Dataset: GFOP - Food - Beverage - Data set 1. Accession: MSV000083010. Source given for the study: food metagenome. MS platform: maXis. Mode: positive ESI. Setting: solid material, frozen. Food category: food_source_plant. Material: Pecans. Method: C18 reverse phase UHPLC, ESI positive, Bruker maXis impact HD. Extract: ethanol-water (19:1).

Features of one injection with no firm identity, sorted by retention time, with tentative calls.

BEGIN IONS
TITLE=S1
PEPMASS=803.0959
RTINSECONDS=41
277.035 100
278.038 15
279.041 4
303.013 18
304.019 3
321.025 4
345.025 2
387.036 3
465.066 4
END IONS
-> Best ion formula, uncertain: C34H27O23+. Confidence 0.62.
Peak assignments: 277.035: C13H9O7+ | 321.025: C14H9O9+

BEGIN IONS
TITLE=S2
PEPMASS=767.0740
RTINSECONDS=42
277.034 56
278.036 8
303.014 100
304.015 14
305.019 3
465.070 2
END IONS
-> Best ion formula, uncertain: C34H23O21+. Likely class: Tannins. Confidence 0.64.
Peak assignments: 277.034: C13H9O7+
Candidates for C34H24O22 [M+H-H2O]+, with the chance of each: Pedunculagin, O=C1OCC2OC(O)C3OC(=O)c4cc(O)c(O)c(O)c4-c4c(cc(O)c(O)c4O)C(=O)OC3C2OC(=O)c2cc(O)c(O)c(O)c2-c2c1cc(O)c(O)c2O, p=25% | none of these, p=75%

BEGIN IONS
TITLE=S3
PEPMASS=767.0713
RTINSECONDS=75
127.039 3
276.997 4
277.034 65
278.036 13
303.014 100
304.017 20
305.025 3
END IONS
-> Best ion formula, uncertain: C34H23O21+. Confidence 0.64.
Peak assignments: 277.034: C13H9O7+
Candidates for C34H24O22 [M+H-H2O]+, with the chance of each: Pedunculagin, O=C1OCC2OC(O)C3OC(=O)c4cc(O)c(O)c(O)c4-c4c(cc(O)c(O)c4O)C(=O)OC3C2OC(=O)c2cc(O)c(O)c(O)c2-c2c1cc(O)c(O)c2O, p=25% | none of these, p=75%

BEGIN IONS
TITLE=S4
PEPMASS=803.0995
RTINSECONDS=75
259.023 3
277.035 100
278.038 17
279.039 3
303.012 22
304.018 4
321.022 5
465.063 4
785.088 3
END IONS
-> Best ion formula, uncertain: C34H27O23+. Confidence 0.62.
Peak assignments: 277.035: C13H9O7+

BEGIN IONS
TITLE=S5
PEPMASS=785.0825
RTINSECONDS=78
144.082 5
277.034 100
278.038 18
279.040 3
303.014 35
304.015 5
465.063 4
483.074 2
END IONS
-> Likely formula C34H24O22 ([M+H]+, ion C34H25O22+). Likely class: Tannins. Confidence 0.98.
Peak assignments: 277.034: C13H9O7+
Candidates for C34H24O22 [M+H]+, with the chance of each: Pedunculagin, O=C1OCC2OC(O)C3OC(=O)c4cc(O)c(O)c(O)c4-c4c(cc(O)c(O)c4O)C(=O)OC3C2OC(=O)c2cc(O)c(O)c(O)c2-c2c1cc(O)c(O)c2O, p=30% | none of these, p=70%

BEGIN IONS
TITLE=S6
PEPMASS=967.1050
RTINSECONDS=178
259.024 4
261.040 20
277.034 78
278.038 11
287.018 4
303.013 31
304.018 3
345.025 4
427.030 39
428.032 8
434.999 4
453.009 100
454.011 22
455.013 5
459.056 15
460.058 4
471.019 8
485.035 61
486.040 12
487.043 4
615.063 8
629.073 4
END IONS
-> Best ion formula, uncertain: C42H31O27+. Likely class: Tannins. Confidence 0.73.
Peak assignments: 259.024: C13H7O6+ | 261.040: C13H9O6+ | 277.034: C13H9O7+ | 345.025: C16H9O9+ | 427.030: C20H11O11+ | 459.056: C21H15O12+ | 471.019: C21H11O13+ | 485.035: C22H13O13+ | 615.063: C27H19O17+

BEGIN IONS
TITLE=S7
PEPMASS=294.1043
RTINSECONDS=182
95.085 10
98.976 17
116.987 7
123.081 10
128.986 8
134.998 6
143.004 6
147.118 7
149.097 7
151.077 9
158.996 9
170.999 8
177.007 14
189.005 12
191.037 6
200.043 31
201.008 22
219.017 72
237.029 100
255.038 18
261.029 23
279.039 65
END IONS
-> Formula: undetermined. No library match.

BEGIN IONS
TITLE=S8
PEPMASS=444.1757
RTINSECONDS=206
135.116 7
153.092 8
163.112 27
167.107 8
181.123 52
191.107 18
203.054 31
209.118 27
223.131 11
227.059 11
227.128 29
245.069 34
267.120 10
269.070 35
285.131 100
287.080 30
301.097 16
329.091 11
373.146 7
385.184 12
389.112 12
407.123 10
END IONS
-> Formula: undetermined. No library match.
